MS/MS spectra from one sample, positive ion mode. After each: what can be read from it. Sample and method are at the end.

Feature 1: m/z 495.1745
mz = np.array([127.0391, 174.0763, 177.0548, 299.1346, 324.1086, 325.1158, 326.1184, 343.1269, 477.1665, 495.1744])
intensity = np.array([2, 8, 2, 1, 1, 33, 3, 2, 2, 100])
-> Fragments with one fitting formula: 174.0763 C7H12NO4+. Tentative formulas, best first: C18H31N4O10S+ 0.15; C26H27N2O8+ 0.11. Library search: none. RT 2.8 min.

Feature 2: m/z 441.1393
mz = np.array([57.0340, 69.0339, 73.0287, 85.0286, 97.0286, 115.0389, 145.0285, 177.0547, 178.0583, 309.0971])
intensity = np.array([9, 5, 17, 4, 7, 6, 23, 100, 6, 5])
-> Ion formula probably C20H25O11+. Estimated probability 0.83. RT 2.7 min.
Peaks: 57.0340 C3H5O+ | 69.0339 C4H5O+ | 73.0287 C3H5O2+ | 85.0286 C4H5O2+ | 97.0286 C5H5O2+ | 115.0389 C5H7O3+ | 145.0285 C9H5O2+ | 177.0547 C10H9O3+ | 309.0971 C15H17O7+

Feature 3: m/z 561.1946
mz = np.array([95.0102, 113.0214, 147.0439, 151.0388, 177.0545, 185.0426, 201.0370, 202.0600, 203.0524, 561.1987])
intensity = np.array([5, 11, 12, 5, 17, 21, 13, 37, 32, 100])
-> No confident formula. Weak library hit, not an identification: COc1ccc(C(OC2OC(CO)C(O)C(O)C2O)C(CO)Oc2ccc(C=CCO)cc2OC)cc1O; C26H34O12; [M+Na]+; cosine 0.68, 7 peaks. RT 2.8 min.

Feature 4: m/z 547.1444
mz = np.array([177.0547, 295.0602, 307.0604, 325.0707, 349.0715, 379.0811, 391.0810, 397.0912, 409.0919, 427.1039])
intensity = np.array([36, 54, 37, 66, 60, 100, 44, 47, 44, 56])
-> No confident formula. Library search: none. RT 2.8 min.

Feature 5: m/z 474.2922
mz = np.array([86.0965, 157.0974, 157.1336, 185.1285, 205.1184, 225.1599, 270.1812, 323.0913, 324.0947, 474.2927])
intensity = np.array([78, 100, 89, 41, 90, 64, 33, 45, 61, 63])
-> C21H40N5O7+; most likely C21H39N5O7 as [M+H]+. No structure assigned. Estimated probability 0.80. RT 2.8 min.
Peaks: 86.0965 C5H12N+ | 157.0974 C7H13N2O2+ | 157.1336 C8H17N2O+ | 185.1285 C9H17N2O2+ | 205.1184 C8H17N2O4+ | 225.1599 C12H21N2O2+ | 270.1812 C13H24N3O3+ | 474.2927 C21H40N5O7+ (precursor)

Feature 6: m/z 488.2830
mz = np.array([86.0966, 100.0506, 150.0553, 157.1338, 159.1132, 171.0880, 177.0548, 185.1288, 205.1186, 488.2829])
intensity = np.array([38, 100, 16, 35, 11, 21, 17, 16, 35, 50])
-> Fragments with one fitting formula: 171.0880 C6H11N4O2+, 159.1132 C7H15N2O2+, 157.1338 C8H17N2O+, 100.0506 C3H6N3O+, 86.0966 C5H12N+. Often a marker: 86.0966 (leucine or isoleucine immonium); isomers are possible. No confident formula. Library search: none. RT 2.8 min.

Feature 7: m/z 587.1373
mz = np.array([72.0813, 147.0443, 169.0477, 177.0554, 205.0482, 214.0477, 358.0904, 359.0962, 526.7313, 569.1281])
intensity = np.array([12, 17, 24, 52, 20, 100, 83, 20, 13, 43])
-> Ion formula probably C26H28NaO14+. Estimated probability 0.61. RT 2.8 min.
Peaks: 147.0443 C9H7O2+ | 169.0477 C6H10NaO4+ | 177.0554 C10H9O3+ | 214.0477 C9H10O6+• | 358.0904 C15H18O10+• | 569.1281 C26H26NaO13+ loss of H2O

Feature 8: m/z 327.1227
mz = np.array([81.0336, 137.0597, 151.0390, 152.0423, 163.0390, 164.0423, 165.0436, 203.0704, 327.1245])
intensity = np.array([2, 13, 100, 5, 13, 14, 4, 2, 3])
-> C19H19O5+; most likely C19H18O5 as [M+H]+. No structure assigned. Estimated probability 0.84. RT 2.8 min.
Peaks: 137.0597 C8H9O2+ | 151.0390 C8H7O3+ | 163.0390 C9H7O3+ | 327.1245 C19H19O5+ (precursor)

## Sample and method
Source given for the study: C57BL/6N
Instrument: Q Exactive
Run details: extract: methanol-water (1:1); latitude and longitude as deposited: 42.06 N, 87.67 W; method: C18 reverse phase, positive mode, Q Exactive; time: post stress; material: rodent bedding
Dataset: ONR Primary - Stool
